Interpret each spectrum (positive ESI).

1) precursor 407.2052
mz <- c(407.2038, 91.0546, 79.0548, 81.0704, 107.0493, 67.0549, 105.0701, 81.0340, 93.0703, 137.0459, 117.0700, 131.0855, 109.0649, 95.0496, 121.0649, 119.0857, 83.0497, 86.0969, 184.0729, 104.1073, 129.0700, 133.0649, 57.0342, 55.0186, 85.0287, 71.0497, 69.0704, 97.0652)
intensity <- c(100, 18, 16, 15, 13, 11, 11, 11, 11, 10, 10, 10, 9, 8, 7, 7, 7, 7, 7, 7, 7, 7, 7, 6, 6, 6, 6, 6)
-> Low-mass fragments fit 131.0855 C10H11+, 129.0700 C10H9+, 119.0857 C9H11+, 117.0700 C9H9+, 105.0701 C8H9+, 104.1073 C5H14NO+, 97.0652 C6H9O+, 95.0496 C6H7O+, 93.0703 C7H9+, 91.0546 C7H7+, 86.0969 C5H12N+, 85.0287 C4H5O2+, 83.0497 C5H7O+, 81.0704 C6H9+, 81.0340 C5H5O+, 79.0548 C6H7+, 71.0497 C4H7O+, 69.0704 C5H9+, 67.0549 C5H7+, 57.0342 C3H5O+, 55.0186 C3H3O+. Commonly read as 104.1073 (choline), 91.0546 (benzyl or tropylium), though other structures fit. Eluted at 2.4 min.

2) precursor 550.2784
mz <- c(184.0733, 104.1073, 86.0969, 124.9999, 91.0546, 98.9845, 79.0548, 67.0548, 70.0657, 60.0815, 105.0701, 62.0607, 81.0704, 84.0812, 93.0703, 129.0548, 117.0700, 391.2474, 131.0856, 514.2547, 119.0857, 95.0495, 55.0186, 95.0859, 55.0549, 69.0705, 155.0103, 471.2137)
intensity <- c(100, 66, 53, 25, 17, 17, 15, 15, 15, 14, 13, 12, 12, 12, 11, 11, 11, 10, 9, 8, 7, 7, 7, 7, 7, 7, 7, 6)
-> Low-mass fragments fit 131.0856 C10H11+, 119.0857 C9H11+, 117.0700 C9H9+, 105.0701 C8H9+, 104.1073 C5H14NO+, 95.0859 C7H11+, 95.0495 C6H7O+, 93.0703 C7H9+, 91.0546 C7H7+, 86.0969 C5H12N+, 84.0812 C5H10N+, 81.0704 C6H9+, 79.0548 C6H7+, 70.0657 C4H8N+, 69.0705 C5H9+, 67.0548 C5H7+, 62.0607 C2H8NO+, 60.0815 C3H10N+, 55.0549 C4H7+, 55.0186 C3H3O+. Commonly read as 104.1073 (choline), 91.0546 (benzyl or tropylium), though other structures fit. Candidate ion formulas, none certain: C25H45NO10P+, score 0.30. Eluted at 2.5 min.

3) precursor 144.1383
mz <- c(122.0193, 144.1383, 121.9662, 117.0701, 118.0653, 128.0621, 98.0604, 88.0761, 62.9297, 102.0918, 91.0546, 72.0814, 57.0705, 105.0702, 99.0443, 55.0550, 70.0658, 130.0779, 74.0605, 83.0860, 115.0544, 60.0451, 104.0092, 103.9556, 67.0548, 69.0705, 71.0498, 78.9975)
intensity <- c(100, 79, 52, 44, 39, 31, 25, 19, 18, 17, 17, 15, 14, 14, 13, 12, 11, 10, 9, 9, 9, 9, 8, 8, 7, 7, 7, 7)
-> The ion is C8H18NO+. This scan alone may not settle the call. Much of the strong signal is not assigned to this ion. Eluted at 2.5 min.

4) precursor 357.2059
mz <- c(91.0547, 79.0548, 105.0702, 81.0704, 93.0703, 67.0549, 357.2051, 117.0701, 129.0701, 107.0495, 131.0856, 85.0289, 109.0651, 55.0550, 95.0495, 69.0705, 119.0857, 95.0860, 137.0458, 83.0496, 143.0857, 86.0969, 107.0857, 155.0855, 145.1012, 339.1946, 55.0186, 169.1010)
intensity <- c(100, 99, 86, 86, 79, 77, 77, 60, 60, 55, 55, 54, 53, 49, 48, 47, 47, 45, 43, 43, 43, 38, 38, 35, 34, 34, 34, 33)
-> Low-mass fragments fit 169.1010 C13H13+, 155.0855 C12H11+, 145.1012 C11H13+, 143.0857 C11H11+, 131.0856 C10H11+, 129.0701 C10H9+, 119.0857 C9H11+, 117.0701 C9H9+, 109.0651 C7H9O+, 107.0857 C8H11+, 107.0495 C7H7O+, 105.0702 C8H9+, 95.0860 C7H11+, 95.0495 C6H7O+, 93.0703 C7H9+, 91.0547 C7H7+, 86.0969 C5H12N+, 85.0289 C4H5O2+, 83.0496 C5H7O+, 81.0704 C6H9+, 79.0548 C6H7+, 69.0705 C5H9+, 67.0549 C5H7+, 55.0550 C4H7+, 55.0186 C3H3O+. Commonly read as 91.0547 (benzyl or tropylium), though other structures fit. Eluted at 2.4 min.

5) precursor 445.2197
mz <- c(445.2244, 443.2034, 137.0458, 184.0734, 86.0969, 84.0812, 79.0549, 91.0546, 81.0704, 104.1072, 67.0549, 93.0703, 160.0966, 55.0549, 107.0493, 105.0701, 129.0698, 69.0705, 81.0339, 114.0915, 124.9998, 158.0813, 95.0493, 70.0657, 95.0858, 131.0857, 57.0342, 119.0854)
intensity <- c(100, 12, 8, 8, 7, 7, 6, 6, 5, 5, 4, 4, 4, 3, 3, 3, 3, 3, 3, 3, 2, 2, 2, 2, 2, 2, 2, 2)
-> Low-mass fragments fit 131.0857 C10H11+, 129.0698 C10H9+, 119.0854 C9H11+, 105.0701 C8H9+, 104.1072 C5H14NO+, 95.0858 C7H11+, 93.0703 C7H9+, 91.0546 C7H7+, 86.0969 C5H12N+, 84.0812 C5H10N+, 81.0704 C6H9+, 81.0339 C5H5O+, 79.0549 C6H7+, 70.0657 C4H8N+, 69.0705 C5H9+, 67.0549 C5H7+, 57.0342 C3H5O+, 55.0549 C4H7+. Commonly read as 104.1072 (choline), 91.0546 (benzyl or tropylium), 84.0812 (lysine or pipecolate immonium), though other structures fit. Eluted at 2.5 min.

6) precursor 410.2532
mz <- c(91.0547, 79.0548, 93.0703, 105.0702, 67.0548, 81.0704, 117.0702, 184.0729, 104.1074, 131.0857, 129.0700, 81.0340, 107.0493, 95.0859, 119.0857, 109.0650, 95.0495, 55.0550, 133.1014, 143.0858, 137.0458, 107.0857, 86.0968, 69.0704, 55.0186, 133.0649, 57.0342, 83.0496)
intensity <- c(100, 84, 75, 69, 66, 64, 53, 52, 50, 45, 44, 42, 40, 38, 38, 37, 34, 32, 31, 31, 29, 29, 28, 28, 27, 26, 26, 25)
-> Candidate ion formulas, none certain: C22H36NO6+, score 0.87. Under C22H36NO6+: main product ions: 143.0858 C11H11+, 137.0458 C4H9O5+, 133.1014 C10H13+, 133.0649 C9H9O+, 131.0857 C10H11+, 129.0700 C10H9+, 119.0857 C9H11+, 117.0702 C9H9+, 109.0650 C7H9O+, 107.0857 C8H11+, 107.0493 C7H7O+, 105.0702 C8H9+, 95.0859 C7H11+, 95.0495 C6H7O+, 93.0703 C7H9+, 91.0547 C7H7+, 83.0496 C5H7O+, 81.0704 C6H9+, 81.0340 C5H5O+, 79.0548 C6H7+, 69.0704 C5H9+, 67.0548 C5H7+, 57.0342 C3H5O+, 55.0550 C4H7+, 55.0186 C3H3O+. Eluted at 2.5 min.

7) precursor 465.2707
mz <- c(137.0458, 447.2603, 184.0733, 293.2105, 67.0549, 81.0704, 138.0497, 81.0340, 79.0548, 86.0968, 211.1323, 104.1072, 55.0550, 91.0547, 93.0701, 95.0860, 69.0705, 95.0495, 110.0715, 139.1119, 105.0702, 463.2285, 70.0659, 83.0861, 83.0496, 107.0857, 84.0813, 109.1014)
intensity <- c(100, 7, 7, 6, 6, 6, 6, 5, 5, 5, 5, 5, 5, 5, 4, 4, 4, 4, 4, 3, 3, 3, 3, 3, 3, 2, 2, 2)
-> Low-mass fragments fit 86.0968 C5H12N+, 81.0704 C6H9+, 81.0340 C5H5O+, 79.0548 C6H7+, 67.0549 C5H7+. Candidate ion formulas, none certain: C23H37N4O6+, score 0.40. Eluted at 2.5 min.

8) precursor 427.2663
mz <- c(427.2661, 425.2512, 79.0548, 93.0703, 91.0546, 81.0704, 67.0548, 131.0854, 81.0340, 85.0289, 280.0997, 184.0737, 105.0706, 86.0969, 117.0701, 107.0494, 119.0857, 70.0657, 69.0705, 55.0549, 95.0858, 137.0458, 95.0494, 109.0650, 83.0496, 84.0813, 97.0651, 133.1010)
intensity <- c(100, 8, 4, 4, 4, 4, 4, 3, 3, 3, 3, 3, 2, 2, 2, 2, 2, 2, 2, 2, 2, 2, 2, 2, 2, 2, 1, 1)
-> Low-mass fragments fit 133.1010 C10H13+, 131.0854 C10H11+, 119.0857 C9H11+, 117.0701 C9H9+, 107.0494 C7H7O+, 105.0706 C8H9+, 97.0651 C6H9O+, 95.0858 C7H11+, 95.0494 C6H7O+, 93.0703 C7H9+, 91.0546 C7H7+, 86.0969 C5H12N+, 85.0289 C4H5O2+, 84.0813 C5H10N+, 83.0496 C5H7O+, 81.0704 C6H9+, 81.0340 C5H5O+, 79.0548 C6H7+, 70.0657 C4H8N+, 69.0705 C5H9+, 67.0548 C5H7+, 55.0549 C4H7+. Commonly read as 91.0546 (benzyl or tropylium), 84.0813 (lysine or pipecolate immonium), 70.0657 (proline immonium), though other structures fit. Eluted at 2.5 min.

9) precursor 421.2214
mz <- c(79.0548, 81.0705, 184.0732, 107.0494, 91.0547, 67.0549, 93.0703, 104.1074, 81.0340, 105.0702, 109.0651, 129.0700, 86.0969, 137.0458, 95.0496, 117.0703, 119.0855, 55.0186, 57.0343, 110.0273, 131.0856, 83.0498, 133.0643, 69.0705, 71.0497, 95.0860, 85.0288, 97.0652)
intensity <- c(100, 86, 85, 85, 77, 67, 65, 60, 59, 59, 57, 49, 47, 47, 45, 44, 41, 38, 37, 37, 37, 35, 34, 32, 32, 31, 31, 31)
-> Low-mass fragments fit 131.0856 C10H11+, 129.0700 C10H9+, 119.0855 C9H11+, 117.0703 C9H9+, 109.0651 C7H9O+, 105.0702 C8H9+, 104.1074 C5H14NO+, 97.0652 C6H9O+, 95.0860 C7H11+, 95.0496 C6H7O+, 93.0703 C7H9+, 91.0547 C7H7+, 86.0969 C5H12N+, 85.0288 C4H5O2+, 83.0498 C5H7O+, 81.0705 C6H9+, 81.0340 C5H5O+, 79.0548 C6H7+, 71.0497 C4H7O+, 69.0705 C5H9+, 67.0549 C5H7+, 57.0343 C3H5O+, 55.0186 C3H3O+. Commonly read as 104.1074 (choline), 91.0547 (benzyl or tropylium), though other structures fit. Eluted at 2.4 min.

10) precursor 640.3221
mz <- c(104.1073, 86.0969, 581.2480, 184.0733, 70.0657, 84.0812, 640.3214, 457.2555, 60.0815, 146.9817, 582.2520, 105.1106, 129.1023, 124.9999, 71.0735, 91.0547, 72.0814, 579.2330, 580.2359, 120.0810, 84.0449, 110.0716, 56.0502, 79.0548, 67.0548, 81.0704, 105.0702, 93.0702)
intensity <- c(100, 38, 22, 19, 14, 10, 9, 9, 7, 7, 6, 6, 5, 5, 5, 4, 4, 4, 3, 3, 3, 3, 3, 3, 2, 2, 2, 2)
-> A weak lead: PC 22:4;O2, C30H52NO10P, [M+Na]+. This ion alone may not settle the call. Confidence 0.50. Eluted at 2.5 min.
Peak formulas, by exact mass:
60.0815 C3H10N+
70.0657 C4H8N+
72.0814 C4H10N+
84.0812 C5H10N+
86.0969 C5H12N+
91.0547 C7H7+
104.1073 C5H14NO+
146.9817 C2H5NaO4P+
581.2480 C27H43NaO10P+
640.3214 C30H52NNaO10P+ precursor

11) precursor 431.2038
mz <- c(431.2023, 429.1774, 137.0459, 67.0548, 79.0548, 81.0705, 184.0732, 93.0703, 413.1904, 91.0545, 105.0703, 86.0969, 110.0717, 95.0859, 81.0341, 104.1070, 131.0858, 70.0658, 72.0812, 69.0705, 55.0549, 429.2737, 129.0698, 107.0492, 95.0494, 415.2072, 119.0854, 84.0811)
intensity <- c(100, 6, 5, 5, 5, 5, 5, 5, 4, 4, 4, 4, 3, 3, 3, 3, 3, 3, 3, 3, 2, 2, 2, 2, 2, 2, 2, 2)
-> Low-mass fragments fit 131.0858 C10H11+, 129.0698 C10H9+, 119.0854 C9H11+, 105.0703 C8H9+, 104.1070 C5H14NO+, 95.0859 C7H11+, 95.0494 C6H7O+, 93.0703 C7H9+, 91.0545 C7H7+, 86.0969 C5H12N+, 84.0811 C5H10N+, 81.0705 C6H9+, 81.0341 C5H5O+, 79.0548 C6H7+, 72.0812 C4H10N+, 70.0658 C4H8N+, 69.0705 C5H9+, 67.0548 C5H7+, 55.0549 C4H7+. Commonly read as 104.1070 (choline), 91.0545 (benzyl or tropylium), 84.0811 (lysine or pipecolate immonium), though other structures fit. Eluted at 2.5 min.

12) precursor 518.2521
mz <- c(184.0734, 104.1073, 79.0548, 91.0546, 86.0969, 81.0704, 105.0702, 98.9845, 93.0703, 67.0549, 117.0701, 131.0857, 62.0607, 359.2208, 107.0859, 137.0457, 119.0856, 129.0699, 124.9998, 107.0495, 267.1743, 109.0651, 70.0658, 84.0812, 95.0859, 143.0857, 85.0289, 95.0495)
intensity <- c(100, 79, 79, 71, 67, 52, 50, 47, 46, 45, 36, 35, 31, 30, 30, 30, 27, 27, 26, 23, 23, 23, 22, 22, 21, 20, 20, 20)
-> Low-mass fragments fit 143.0857 C11H11+, 131.0857 C10H11+, 129.0699 C10H9+, 119.0856 C9H11+, 117.0701 C9H9+, 109.0651 C7H9O+, 107.0859 C8H11+, 107.0495 C7H7O+, 105.0702 C8H9+, 104.1073 C5H14NO+, 95.0859 C7H11+, 95.0495 C6H7O+, 93.0703 C7H9+, 91.0546 C7H7+, 86.0969 C5H12N+, 85.0289 C4H5O2+, 84.0812 C5H10N+, 81.0704 C6H9+, 79.0548 C6H7+, 70.0658 C4H8N+, 67.0549 C5H7+, 62.0607 C2H8NO+. Commonly read as 104.1073 (choline), 91.0546 (benzyl or tropylium), 84.0812 (lysine or pipecolate immonium), though other structures fit. Candidate ion formulas, none certain: C24H41NO9P+, score 0.23. Eluted at 2.5 min.

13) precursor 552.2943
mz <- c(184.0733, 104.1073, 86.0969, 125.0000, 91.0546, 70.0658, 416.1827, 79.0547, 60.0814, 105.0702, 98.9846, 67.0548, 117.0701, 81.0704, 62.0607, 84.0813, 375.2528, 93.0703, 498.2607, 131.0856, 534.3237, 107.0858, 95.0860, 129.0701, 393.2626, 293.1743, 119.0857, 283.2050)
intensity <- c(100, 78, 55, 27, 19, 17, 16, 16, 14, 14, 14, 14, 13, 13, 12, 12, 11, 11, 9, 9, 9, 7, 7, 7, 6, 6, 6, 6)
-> Low-mass fragments fit 131.0856 C10H11+, 129.0701 C10H9+, 119.0857 C9H11+, 117.0701 C9H9+, 107.0858 C8H11+, 105.0702 C8H9+, 104.1073 C5H14NO+, 95.0860 C7H11+, 93.0703 C7H9+, 91.0546 C7H7+, 86.0969 C5H12N+, 84.0813 C5H10N+, 81.0704 C6H9+, 79.0547 C6H7+, 70.0658 C4H8N+, 67.0548 C5H7+, 62.0607 C2H8NO+, 60.0814 C3H10N+. Commonly read as 104.1073 (choline), 91.0546 (benzyl or tropylium), 70.0658 (proline immonium), though other structures fit. Eluted at 2.4 min.

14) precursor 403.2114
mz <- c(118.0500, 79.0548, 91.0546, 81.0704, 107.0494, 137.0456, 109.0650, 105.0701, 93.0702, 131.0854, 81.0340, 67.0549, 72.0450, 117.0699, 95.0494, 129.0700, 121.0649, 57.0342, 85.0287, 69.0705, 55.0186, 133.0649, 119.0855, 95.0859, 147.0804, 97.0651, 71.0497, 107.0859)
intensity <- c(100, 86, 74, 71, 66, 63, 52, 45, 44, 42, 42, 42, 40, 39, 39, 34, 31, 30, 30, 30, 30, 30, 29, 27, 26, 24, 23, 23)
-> Low-mass fragments fit 131.0854 C10H11+, 129.0700 C10H9+, 119.0855 C9H11+, 118.0500 C4H8NO3+, 117.0699 C9H9+, 107.0859 C8H11+, 107.0494 C7H7O+, 105.0701 C8H9+, 97.0651 C6H9O+, 95.0859 C7H11+, 95.0494 C6H7O+, 93.0702 C7H9+, 91.0546 C7H7+, 85.0287 C4H5O2+, 81.0704 C6H9+, 81.0340 C5H5O+, 79.0548 C6H7+, 72.0450 C3H6NO+, 71.0497 C4H7O+, 69.0705 C5H9+, 67.0549 C5H7+, 57.0342 C3H5O+, 55.0186 C3H3O+. Commonly read as 91.0546 (benzyl or tropylium), though other structures fit. Eluted at 2.4 min.

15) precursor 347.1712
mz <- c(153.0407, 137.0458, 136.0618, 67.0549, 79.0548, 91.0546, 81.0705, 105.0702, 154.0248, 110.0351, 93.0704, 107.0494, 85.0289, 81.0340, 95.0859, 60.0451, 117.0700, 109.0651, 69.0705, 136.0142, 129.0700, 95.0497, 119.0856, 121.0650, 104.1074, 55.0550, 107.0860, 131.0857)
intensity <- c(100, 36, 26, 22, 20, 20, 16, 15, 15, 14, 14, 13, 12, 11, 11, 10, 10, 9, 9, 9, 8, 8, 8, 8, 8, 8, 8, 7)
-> Low-mass fragments fit 131.0857 C10H11+, 129.0700 C10H9+, 119.0856 C9H11+, 117.0700 C9H9+, 110.0351 C4H4N3O+, 109.0651 C7H9O+, 107.0860 C8H11+, 107.0494 C7H7O+, 105.0702 C8H9+, 104.1074 C5H14NO+, 95.0859 C7H11+, 95.0497 C6H7O+, 93.0704 C7H9+, 91.0546 C7H7+, 85.0289 C4H5O2+, 81.0705 C6H9+, 81.0340 C5H5O+, 79.0548 C6H7+, 69.0705 C5H9+, 67.0549 C5H7+, 60.0451 C2H6NO+, 55.0550 C4H7+. Commonly read as 91.0546 (benzyl or tropylium), though other structures fit. Candidate ion formulas, none certain: C17H23N4O4+, score 0.44. Eluted at 2.5 min.

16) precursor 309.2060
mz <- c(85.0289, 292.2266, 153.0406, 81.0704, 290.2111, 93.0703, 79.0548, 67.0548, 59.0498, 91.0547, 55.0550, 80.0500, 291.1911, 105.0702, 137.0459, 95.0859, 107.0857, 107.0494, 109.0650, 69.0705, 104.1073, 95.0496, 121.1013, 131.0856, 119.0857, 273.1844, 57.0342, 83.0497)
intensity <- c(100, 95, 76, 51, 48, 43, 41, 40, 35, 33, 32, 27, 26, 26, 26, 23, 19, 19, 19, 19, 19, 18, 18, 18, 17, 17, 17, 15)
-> Low-mass fragments fit 131.0856 C10H11+, 121.1013 C9H13+, 119.0857 C9H11+, 107.0857 C8H11+, 107.0494 C7H7O+, 105.0702 C8H9+, 104.1073 C5H14NO+, 95.0859 C7H11+, 95.0496 C6H7O+, 93.0703 C7H9+, 91.0547 C7H7+, 85.0289 C4H5O2+, 83.0497 C5H7O+, 81.0704 C6H9+, 80.0500 C5H6N+, 79.0548 C6H7+, 69.0705 C5H9+, 67.0548 C5H7+, 59.0498 C3H7O+, 57.0342 C3H5O+, 55.0550 C4H7+. Commonly read as 104.1073 (choline), 91.0547 (benzyl or tropylium), though other structures fit. Eluted at 2.4 min.

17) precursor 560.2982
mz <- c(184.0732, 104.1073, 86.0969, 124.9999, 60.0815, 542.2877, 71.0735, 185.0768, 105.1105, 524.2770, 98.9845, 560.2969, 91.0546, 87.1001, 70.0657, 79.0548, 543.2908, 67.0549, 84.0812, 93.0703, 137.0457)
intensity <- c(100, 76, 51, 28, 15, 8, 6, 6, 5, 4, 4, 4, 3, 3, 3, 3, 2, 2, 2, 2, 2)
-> Candidate ion formulas, none certain: C27H47NO9P+, score 0.84. The first would be C27H46NO9P as [M+H]+. Under C27H47NO9P+: fragment formulas: 542.2877 C27H45NO8P+, 524.2770 C27H43NO7P+, 184.0732 C5H15NO4P+, 124.9999 C2H6O4P+, 104.1073 C5H14NO+, 98.9845 H4O4P+, 86.0969 C5H12N+, 60.0815 C3H10N+. Eluted at 2.5 min.

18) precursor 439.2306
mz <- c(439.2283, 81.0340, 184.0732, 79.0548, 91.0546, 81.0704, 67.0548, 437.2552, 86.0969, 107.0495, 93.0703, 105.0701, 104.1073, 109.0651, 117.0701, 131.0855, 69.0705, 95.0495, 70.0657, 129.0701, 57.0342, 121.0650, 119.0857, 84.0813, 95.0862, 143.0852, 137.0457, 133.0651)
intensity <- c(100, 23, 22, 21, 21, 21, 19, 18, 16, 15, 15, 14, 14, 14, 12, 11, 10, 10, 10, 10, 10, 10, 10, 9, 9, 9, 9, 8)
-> Low-mass fragments fit 143.0852 C11H11+, 131.0855 C10H11+, 129.0701 C10H9+, 119.0857 C9H11+, 117.0701 C9H9+, 109.0651 C7H9O+, 107.0495 C7H7O+, 105.0701 C8H9+, 104.1073 C5H14NO+, 95.0862 C7H11+, 95.0495 C6H7O+, 93.0703 C7H9+, 91.0546 C7H7+, 86.0969 C5H12N+, 84.0813 C5H10N+, 81.0704 C6H9+, 81.0340 C5H5O+, 79.0548 C6H7+, 70.0657 C4H8N+, 69.0705 C5H9+, 67.0548 C5H7+, 57.0342 C3H5O+. Commonly read as 104.1073 (choline), 91.0546 (benzyl or tropylium), 84.0813 (lysine or pipecolate immonium), though other structures fit. Eluted at 2.5 min.

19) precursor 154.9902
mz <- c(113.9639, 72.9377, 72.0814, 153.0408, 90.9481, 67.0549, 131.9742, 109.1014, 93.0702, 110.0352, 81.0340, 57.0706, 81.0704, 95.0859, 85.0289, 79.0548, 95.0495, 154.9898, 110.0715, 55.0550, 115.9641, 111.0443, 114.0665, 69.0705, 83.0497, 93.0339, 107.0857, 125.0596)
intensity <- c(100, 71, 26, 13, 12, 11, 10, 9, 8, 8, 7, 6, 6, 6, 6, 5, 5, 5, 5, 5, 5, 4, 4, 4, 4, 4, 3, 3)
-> Likely iron adduct ion: FeC4H7N2O+. Confidence 0.94. Eluted at 2.5 min.

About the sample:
Sample origin: Mus musculus
Acquired on: Q Exactive
Method: C8 column, positive mode, Q Exactive
Latitude and longitude as deposited: 35.19 N, 97.44 W
Extract: methanol-water (1:1)
Material: heart slices
Dataset: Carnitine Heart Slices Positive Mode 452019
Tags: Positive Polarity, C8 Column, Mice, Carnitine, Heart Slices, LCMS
